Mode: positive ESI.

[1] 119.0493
Main peaks: m/z 59.061 / 65.039 [C5H5+ (loss of C3H2O)] / 91.055 [C7H7+ (loss of CO)] / 119.049 [C8H7O+ precursor]
Other peaks: m/z 79.055 / 87.056 / 92.058 / 103.055 / 104.062 / 117.070
Best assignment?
Composition C8H7O+; not identified further. (p = 1.00). Energy setting: 27.5.
Candidates, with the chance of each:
Phenylacetic acid, O=C(O)Cc1ccccc1 as [M+H-H2O]+, p=0.30
4-ethenylidenecyclohexa-2,5-dien-1-one, C=C=C1C=CC(=O)C=C1 as [M+H]+, p=0.04
not listed, p=0.66

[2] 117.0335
Main peaks: m/z 63.024 [C5H3+ (loss of C3H2O)] / 89.039 [C7H5+ (loss of CO)]
Other peaks: m/z 53.039 / 59.061 / 69.034 / 90.042 / 91.055 / 95.049 / 115.054 / 117.034 [C8H5O+ precursor]
Best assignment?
Ion formula probably C8H5O+. (p = 0.86). Energy setting: 27.5.

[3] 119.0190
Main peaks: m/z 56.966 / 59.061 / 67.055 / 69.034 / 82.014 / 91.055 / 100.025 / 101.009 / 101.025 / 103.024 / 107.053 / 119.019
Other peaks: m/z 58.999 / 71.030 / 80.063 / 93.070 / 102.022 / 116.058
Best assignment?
Neutral losses: H2O to 101.009. No confident formula. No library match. Energy setting: 27.5.

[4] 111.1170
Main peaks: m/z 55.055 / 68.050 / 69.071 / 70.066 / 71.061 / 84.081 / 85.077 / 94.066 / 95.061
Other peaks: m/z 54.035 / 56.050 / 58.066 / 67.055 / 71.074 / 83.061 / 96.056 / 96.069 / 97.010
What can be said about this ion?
Neutral losses: C3H6 to 69.071, C4H8 to 55.055. No confident formula. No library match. Energy setting: 27.5.

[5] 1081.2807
Main peaks: m/z 315.049 [C16H11O7+] / 330.073 [C17H14O7+•] / 345.096 [C18H17O7+]
Other peaks: m/z 178.062 / 255.028 / 269.044 / 287.055 [C15H11O6+] / 297.039 / 300.026 / 346.100
Which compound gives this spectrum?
Ion C51H53O26+, likely [M]+ of C51H53O26; structure open. (p = 0.77). Energy setting: 27.5.
Candidates, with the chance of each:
O=C(C=Cc1ccc(O)c(O)c1)OCC1OC(OC2C(Oc3cc4c(OC5OC(CO)C(O)C(O)C5O)cc(=O)cc-4oc3-c3ccc(O)cc3)OC(COC(=O)C=Cc3ccc(O)c(O)c3)C(O)C2O)C(O)C(O)C1O as [M+H]+, p=0.10
O=C(C=Cc1ccc(O)c(O)c1)OCC1OC(OC2C(Oc3cc4c(OC5OC(CO)C(O)C(O)C5O)cc(O)cc4[o+]c3-c3ccc(O)cc3)OC(COC(=O)C=Cc3ccc(O)c(O)c3)C(O)C2O)C(O)C(O)C1O as [M]+, p=0.06
O=C(C=Cc1ccc(O)c(O)c1)OCC1OC(OC2C(Oc3cc4c(OC5OC(CO)C(O)C(O)C5O)cc(O)cc4[o+]c3-c3ccc(O)c(O)c3)OC(COC(=O)C=Cc3ccc(O)cc3)C(O)C2O)C(O)C(O)C1O as [M]+, p=0.03
not listed, p=0.81

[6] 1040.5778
Main peaks: m/z 81.070 [C6H9+] / 85.029 [C4H5O2+] / 95.086 [C7H11+] / 97.029 [C5H5O2+] / 101.024 [C4H5O3+] / 107.086 [C8H11+] / 109.101 [C8H13+] / 119.086 [C9H11+] / 121.101 [C9H13+] / 123.117 [C9H15+] / 127.039 [C6H7O3+] / 133.101 [C10H13+] / 135.117 [C10H15+] / 145.049 [C6H9O4+] / 191.179 [C14H23+] / 203.179 [C15H23+] / 217.195 [C16H25+] / 407.367 [C30H47+]
Annotation?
Ion formula probably C53H86NO19+. (p = 0.63). Energy setting: 27.5.

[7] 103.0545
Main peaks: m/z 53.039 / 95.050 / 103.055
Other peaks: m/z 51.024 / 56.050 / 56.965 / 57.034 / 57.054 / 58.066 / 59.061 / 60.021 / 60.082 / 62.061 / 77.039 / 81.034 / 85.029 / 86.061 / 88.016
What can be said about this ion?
Ion formula probably C8H7+. This spectrum alone may not be enough to confirm it. Energy setting: 27.5.

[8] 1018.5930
Main peaks: m/z 79.055 [C6H7+] / 81.070 [C6H9+] / 91.055 [C7H7+] / 93.070 [C7H9+] / 95.086 [C7H11+] / 97.065 [C6H9O+] / 105.070 [C8H9+] / 107.086 [C8H11+] / 117.070 [C9H9+] / 119.086 [C9H11+] / 131.086 [C10H11+] / 133.101 [C10H13+] / 145.101 [C11H13+] / 269.174 [C15H25O4+] / 275.200 [C18H27O2+] / 349.237 [C21H33O4+] / 463.305 [C27H43O6+] / 543.367
Which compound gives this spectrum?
Ion formula probably C51H88NO19+. (p = 0.56). Energy setting: 27.5.

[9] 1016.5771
Main peaks: m/z 79.055 [C6H7+] / 81.070 [C6H9+] / 91.055 [C7H7+] / 93.070 [C7H9+] / 95.086 [C7H11+] / 105.070 [C8H9+] / 107.086 [C8H11+] / 119.086 [C9H11+] / 131.086 [C10H11+] / 133.101 [C10H13+] / 223.132 [C13H19O3+] / 227.127 [C12H19O4+] / 275.200 [C18H27O2+] / 291.195 [C18H27O3+] / 349.237 [C21H33O4+] / 365.232 [C21H33O5+] / 559.363 [C33H51O7+] / 639.425 [C39H59O7+]
Best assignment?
Ion formula probably C51H86NO19+. (p = 0.56). Energy setting: 27.5.

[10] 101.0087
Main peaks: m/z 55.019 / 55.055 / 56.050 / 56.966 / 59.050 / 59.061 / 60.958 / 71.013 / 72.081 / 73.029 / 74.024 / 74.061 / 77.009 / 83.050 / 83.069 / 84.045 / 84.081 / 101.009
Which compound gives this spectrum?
No confident formula. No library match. Energy setting: 27.5.

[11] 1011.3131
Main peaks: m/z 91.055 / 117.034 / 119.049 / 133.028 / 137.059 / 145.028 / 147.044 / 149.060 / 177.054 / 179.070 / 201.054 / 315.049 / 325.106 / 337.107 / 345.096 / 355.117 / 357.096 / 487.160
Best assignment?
Fragments with one fitting formula: 91.055 C7H7+. No confident formula. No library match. Energy setting: 27.5.

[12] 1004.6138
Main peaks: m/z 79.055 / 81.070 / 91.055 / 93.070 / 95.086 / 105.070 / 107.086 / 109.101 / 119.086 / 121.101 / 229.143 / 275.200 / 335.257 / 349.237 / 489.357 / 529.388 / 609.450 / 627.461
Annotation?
Fragments with one fitting formula: 121.101 C9H13+, 119.086 C9H11+, 109.101 C8H13+, 107.086 C8H11+, 105.070 C8H9+, 95.086 C7H11+, 93.070 C7H9+, 91.055 C7H7+, 81.070 C6H9+. Commonly read as 91.055 (benzyl or tropylium), though other structures fit. No confident formula. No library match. Energy setting: 27.5.

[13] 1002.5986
Main peaks: m/z 79.055 [C6H7+] / 81.070 [C6H9+] / 91.055 [C7H7+] / 93.070 [C7H9+] / 95.086 [C7H11+] / 105.070 [C8H9+] / 107.086 [C8H11+] / 119.086 [C9H11+] / 121.101 [C9H13+] / 131.085 [C10H11+] / 133.101 [C10H13+] / 145.101 [C11H13+] / 147.117 [C11H15+] / 259.206 [C18H27O+] / 333.242 [C21H33O3+] / 527.373 / 607.435 / 625.446 [C39H61O6+]
Best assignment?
Ion formula probably C51H88NO18+. (p = 0.63). Energy setting: 27.5.

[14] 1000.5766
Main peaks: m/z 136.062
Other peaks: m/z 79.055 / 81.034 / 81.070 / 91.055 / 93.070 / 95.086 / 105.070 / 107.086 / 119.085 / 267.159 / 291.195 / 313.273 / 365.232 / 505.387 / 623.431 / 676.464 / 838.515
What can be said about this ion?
Fragments with one fitting formula: 136.062 C5H6N5+, 105.070 C8H9+, 93.070 C7H9+, 91.055 C7H7+, 81.070 C6H9+. Commonly read as 136.062 (protonated adenine), though other structures fit. No confident formula. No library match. Energy setting: 27.5.
